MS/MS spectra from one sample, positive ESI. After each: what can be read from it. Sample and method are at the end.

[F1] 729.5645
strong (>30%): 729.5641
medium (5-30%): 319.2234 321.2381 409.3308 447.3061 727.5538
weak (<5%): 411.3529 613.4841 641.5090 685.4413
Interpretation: Ion formula probably C43H78NaO7+. A better scan would help confirm this. Retention time: 740 s.

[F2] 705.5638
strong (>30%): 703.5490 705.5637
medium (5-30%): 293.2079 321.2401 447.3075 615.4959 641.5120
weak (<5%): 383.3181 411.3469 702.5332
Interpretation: Ranked ion formulas (unconfirmed): C38H77N2O9+ (73% of fragment height). Retention time: 732 s.

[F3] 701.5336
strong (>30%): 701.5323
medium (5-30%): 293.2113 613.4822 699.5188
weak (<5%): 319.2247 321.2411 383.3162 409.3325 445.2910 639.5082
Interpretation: Ion formula probably C41H74NaO7+. A better scan would help confirm this. Retention time: 696 s.

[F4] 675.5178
strong (>30%): 675.5177 [C39H72NaO7+ (precursor)]
medium (5-30%): 293.2087 [C16H30NaO3+] 321.2404 [C18H34NaO3+] 355.2853 [C21H39O4+] 383.3169 [C23H43O4+] 419.2764 587.4667
weak (<5%): 421.2930 [C23H42NaO5+] 588.4684 589.4797
Interpretation: Ion formula probably C39H72NaO7+. Retention time: 698 s.

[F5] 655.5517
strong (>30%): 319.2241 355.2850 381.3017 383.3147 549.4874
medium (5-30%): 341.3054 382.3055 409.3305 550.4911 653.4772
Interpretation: Ion formula probably C39H75O7+. Retention time: 699 s.

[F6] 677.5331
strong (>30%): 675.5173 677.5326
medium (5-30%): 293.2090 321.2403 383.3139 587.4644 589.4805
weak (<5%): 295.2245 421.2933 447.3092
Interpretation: Ion formula probably C39H74NaO7+. Retention time: 701 s.

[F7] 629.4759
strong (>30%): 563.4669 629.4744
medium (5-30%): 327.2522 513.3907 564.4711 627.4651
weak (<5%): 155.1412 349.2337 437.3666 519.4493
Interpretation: The ion is C37H66NaO6+. A better scan would help confirm this. Retention time: 710 s.

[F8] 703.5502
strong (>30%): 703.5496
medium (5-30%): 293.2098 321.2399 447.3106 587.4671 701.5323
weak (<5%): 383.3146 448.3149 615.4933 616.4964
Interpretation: Ion formula probably C41H76NaO7+. Retention time: 727 s.

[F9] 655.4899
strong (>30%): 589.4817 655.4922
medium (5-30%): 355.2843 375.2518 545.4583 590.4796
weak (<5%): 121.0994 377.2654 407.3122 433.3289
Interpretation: Ranked ion formulas (unconfirmed): C36H67N2O8+ (75% of fragment height). Retention time: 715 s.

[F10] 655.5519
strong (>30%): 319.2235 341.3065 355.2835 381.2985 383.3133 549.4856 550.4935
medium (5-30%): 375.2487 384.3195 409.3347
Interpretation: Ion formula probably C39H75O7+. Retention time: 701 s.

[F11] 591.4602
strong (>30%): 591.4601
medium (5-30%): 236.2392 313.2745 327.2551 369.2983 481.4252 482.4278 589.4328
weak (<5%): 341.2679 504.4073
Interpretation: The ion is C34H64NaO6+. A better scan would help confirm this. Retention time: 727 s.

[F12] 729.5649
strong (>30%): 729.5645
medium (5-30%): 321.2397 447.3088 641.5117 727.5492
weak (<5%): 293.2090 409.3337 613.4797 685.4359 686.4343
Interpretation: Ion formula probably C43H78NaO7+. Retention time: 731 s.

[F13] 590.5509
strong (>30%): 308.2958 [C20H38NO+] 326.3076
medium (5-30%): 309.2968 327.3098
weak (<5%): 265.2495 587.5294 588.5212
Interpretation: Tentatively 2-[(9Z)-octadecenoylamino]ethyl (9Z)-octadecenoate, CCCCCCCCC=CCCCCCCCC(=O)NCCOC(=O)CCCCCCCC=CCCCCCCCC or a related isomer (C38H71NO3, [M+H]+). Class: Fatty Acyls. Retention time: 748 s.
Structure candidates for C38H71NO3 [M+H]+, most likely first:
  2-[(9Z)-octadecenoylamino]ethyl (9Z)-octadecenoate, CCCCCCCCC=CCCCCCCCC(=O)NCCOC(=O)CCCCCCCC=CCCCCCCCC, p=0.61
  none of these, p=0.39

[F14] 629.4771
strong (>30%): 629.4761 [C37H66NaO6+ (precursor)]
medium (5-30%): 327.2558 519.4395 [C31H60NaO4+] 563.4671
weak (<5%): 325.2365 [C17H34NaO4+] 349.2372 [C21H33O4+] 491.4098 541.4218 564.4745 627.4592
Interpretation: Ion formula probably C37H66NaO6+. Retention time: 711 s.

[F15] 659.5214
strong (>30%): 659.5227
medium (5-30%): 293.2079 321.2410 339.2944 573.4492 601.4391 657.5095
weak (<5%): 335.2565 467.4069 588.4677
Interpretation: The ion is C39H72NaO6+. A better scan would help confirm this. Retention time: 684 s.

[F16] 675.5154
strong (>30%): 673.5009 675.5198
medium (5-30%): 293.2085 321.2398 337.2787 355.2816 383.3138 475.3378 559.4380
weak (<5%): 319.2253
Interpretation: Ion formula probably C39H72NaO7+. A better scan would help confirm this. Retention time: 691 s.

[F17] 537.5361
strong (>30%): 282.2802 [C18H36NO+]
medium (5-30%): 281.2957 [C18H37N2+] 283.2828 299.3070 [C18H39N2O+]
weak (<5%): 284.2882 300.3085 537.5387 [C34H69N2O2+ (precursor)]
Interpretation: Tentatively N-[2-(hexadecanoylamino)ethyl]hexadecanamide, CCCCCCCCCCCCCCCC(=O)NCCNC(=O)CCCCCCCCCCCCCCC or a related isomer (C34H68N2O2, [M+H]+). Class: Fatty Acyls. Retention time: 718 s.
Structure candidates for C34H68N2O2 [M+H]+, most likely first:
  N-[2-(hexadecanoylamino)ethyl]hexadecanamide, CCCCCCCCCCCCCCCC(=O)NCCNC(=O)CCCCCCCCCCCCCCC, p=0.68
  none of these, p=0.32

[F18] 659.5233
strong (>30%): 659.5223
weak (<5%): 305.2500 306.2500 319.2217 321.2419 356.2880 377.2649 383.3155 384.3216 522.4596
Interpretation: Ion C39H72NaO6+, likely [M+Na]+ of C39H72O6; structure open. Retention time: 695 s.

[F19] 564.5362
strong (>30%): 282.2801 [C18H36NO+] 308.2953 [C20H38NO+]
medium (5-30%): 283.2792 300.2878 301.2911 309.2987 310.2992 326.3061 [C20H40NO2+] 327.3138
weak (<5%): 561.4000
Interpretation: Ion C36H70NO3+, likely [M+H]+ of C36H69NO3; structure open. Class: Fatty Acyls. Retention time: 748 s.
Structure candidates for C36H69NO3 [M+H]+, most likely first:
  CCCCCCCCC=CCCCCCCCC(=O)OCCNC(=O)CCCCCCCCCCCCCCC (in silico), p=0.10
  CCCCCCCCC=CCCCCCCCC(=O)NCCOC(=O)CCCCCCCCCCCCCCC (in silico), p=0.09
  N-hexadecanoyl-N-(2-hydroxyethyl)octadec-9-enamide, CCCCCCCCC=CCCCCCCCC(=O)N(CCO)C(=O)CCCCCCCCCCCCCCC, p=0.05
  none of these, p=0.76

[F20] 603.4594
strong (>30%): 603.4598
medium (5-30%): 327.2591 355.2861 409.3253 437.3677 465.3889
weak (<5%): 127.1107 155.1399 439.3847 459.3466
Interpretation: The ion is C35H64NaO6+. A better scan would help confirm this. Retention time: 703 s.

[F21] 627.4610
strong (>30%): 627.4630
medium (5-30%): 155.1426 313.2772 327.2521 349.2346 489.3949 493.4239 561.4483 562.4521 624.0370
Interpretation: The ion is C37H64NaO6+. A better scan would help confirm this. Retention time: 685 s.

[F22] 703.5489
strong (>30%): 703.5494 [C41H76NaO7+ (precursor)]
medium (5-30%): 293.2093 [C16H30NaO3+] 321.2402 [C18H34NaO3+] 383.3159 [C23H43O4+] 447.3085 [C25H44NaO5+] 701.5370
weak (<5%): 322.2411 411.3469 587.4621 615.4997
Interpretation: Ion formula probably C41H76NaO7+. Retention time: 729 s.

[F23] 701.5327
strong (>30%): 701.5334 [C41H74NaO7+ (precursor)]
medium (5-30%): 293.2110 [C18H29O3+] 319.2234 381.2990 [C21H42NaO4+] 409.3291 [C23H46NaO4+] 613.4819 [C37H66NaO5+ (C4H8O2 lost)] 699.5180
weak (<5%): 321.2381 419.2818 [C25H39O5+] 615.5039
Interpretation: Ion formula probably C41H74NaO7+. A better scan would help confirm this. Retention time: 702 s.

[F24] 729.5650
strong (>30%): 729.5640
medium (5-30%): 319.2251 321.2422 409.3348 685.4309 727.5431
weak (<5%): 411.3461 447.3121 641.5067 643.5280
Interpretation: Ion formula probably C43H78NaO7+. A better scan would help confirm this. Retention time: 739 s.

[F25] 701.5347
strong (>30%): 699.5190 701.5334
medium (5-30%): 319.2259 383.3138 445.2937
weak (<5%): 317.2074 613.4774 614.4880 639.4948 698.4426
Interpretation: Ion formula probably C41H74NaO7+. A better scan would help confirm this. Retention time: 694 s.

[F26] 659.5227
strong (>30%): 659.5234 [C39H72NaO6+ (precursor)]
weak (<5%): 109.1026 179.1443 [C12H19O+] 303.2331 [C20H31O2+] 305.2473 [C20H33O2+] 321.2392 337.2751 [C21H37O3+] 377.2677 [C21H38NaO4+] 573.4476 657.5039
Interpretation: Ion formula probably C39H72NaO6+. Retention time: 690 s.

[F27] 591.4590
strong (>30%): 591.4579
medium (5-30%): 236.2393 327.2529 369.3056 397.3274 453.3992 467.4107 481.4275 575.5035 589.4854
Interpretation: The ion is C34H64NaO6+. Retention time: 722 s.

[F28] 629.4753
strong (>30%): 629.4746 [C37H66NaO6+ (precursor)]
medium (5-30%): 325.2370 327.2524 [C17H36NaO4+] 349.2348 [C19H34NaO4+] 407.3160 [C25H43O4+] 519.4416 541.4257
weak (<5%): 409.3331 [C25H45O4+] 429.2959 520.4457
Interpretation: Ion formula probably C37H66NaO6+. Retention time: 716 s.

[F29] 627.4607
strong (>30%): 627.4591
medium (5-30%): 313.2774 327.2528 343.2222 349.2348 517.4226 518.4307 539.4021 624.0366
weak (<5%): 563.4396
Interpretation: Ion formula probably C37H64NaO6+. Retention time: 689 s.

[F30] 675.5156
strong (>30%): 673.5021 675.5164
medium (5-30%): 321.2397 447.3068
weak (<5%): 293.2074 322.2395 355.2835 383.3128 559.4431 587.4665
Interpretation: Ion formula probably C39H72NaO7+. A better scan would help confirm this. Retention time: 692 s.

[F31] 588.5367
strong (>30%): 306.2807 [C20H36NO+] 308.2959 [C20H38NO+] 309.2953 326.3067 [C20H40NO2+]
medium (5-30%): 307.2841 324.2915 [C20H38NO2+] 325.2937 327.3102 585.5024
weak (<5%): 310.3000
Interpretation: Ion C38H70NO3+, likely [M+H]+ of C38H69NO3; structure open. Class: Fatty Acyls. Retention time: 712 s.
Structure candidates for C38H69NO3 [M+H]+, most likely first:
  CCCCCC=CCC=CCCCCCCCC(=O)NCCOC(=O)CCCCCCCC=CCCCCCCCC (in silico), p=0.19
  none of these, p=0.81

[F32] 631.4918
strong (>30%): 631.4897 [C37H68NaO6+ (precursor)]
medium (5-30%): 127.1126 [C8H15O+] 327.2521 [C17H36NaO4+] 437.3668 465.3965 [C29H53O4+]
weak (<5%): 328.2562 349.2396 409.3290 [C23H46NaO4+] 459.3418 466.3918
Interpretation: Ion formula probably C37H68NaO6+. Retention time: 739 s.

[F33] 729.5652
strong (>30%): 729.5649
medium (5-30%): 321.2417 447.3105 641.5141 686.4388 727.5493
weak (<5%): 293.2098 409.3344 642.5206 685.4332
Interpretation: Ion formula probably C43H78NaO7+. Retention time: 729 s.

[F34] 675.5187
strong (>30%): 675.5172 [C39H72NaO7+ (precursor)]
medium (5-30%): 293.2101 [C16H30NaO3+] 321.2401 [C18H34NaO3+] 355.2860 [C21H39O4+] 447.3086 [C25H44NaO5+] 587.4655 [C35H64NaO5+ (C4H8O2 lost)] 673.5030
weak (<5%): 383.3160 [C23H43O4+] 419.2804 559.4340 [C33H60NaO5+]
Interpretation: Ion formula probably C39H72NaO7+. Retention time: 695 s.

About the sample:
Source given for the study: food metagenome
Mass spectrometer: maXis
Preparation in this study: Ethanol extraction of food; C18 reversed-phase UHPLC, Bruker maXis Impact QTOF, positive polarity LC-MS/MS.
Sample: extract: ethanol; method: C18 RP-UHPLC, positive mode, maXis Impact; material: TWIX_Chocolate_Fudge_Cookie_Bars
Study: GFOP - Food - Plate23 candy complex
